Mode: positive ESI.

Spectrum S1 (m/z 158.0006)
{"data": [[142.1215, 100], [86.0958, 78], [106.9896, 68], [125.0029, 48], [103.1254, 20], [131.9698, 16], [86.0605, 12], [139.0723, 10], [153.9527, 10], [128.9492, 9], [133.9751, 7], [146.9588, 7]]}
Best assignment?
Formula: undetermined. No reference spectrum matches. Elutes at 0.6 min.

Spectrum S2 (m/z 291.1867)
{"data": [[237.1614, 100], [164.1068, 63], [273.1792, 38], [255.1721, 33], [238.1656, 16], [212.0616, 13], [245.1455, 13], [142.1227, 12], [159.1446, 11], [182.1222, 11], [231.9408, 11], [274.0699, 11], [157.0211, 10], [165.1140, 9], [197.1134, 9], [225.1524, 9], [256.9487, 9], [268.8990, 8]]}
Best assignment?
Losses from the precursor: C2H6O to 245.1455, C5H8O4 to 159.1446. Fragments with one fitting formula: 142.1227 C8H16NO+. Formula: undetermined. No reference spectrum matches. Elutes at 0.6 min.

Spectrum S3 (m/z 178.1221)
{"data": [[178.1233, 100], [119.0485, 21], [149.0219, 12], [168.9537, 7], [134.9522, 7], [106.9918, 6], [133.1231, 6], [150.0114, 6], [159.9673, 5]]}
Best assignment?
Losses from the precursor: C3H9N to 119.0485. Ion formula probably C11H16NO+. Elutes at 1.8 min.

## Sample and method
Species: Homo sapiens
Mass spectrometer: maXis impact HD
Preparation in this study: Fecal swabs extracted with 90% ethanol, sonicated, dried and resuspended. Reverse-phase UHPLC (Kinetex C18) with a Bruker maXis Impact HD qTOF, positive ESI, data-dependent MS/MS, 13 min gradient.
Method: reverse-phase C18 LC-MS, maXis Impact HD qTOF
Material: stool (fecal swab)
Extract: 90% ethanol-water
Title: American Gut Phase 1 - Metabolomics
Keywords: human, stool, fecal, metabolome
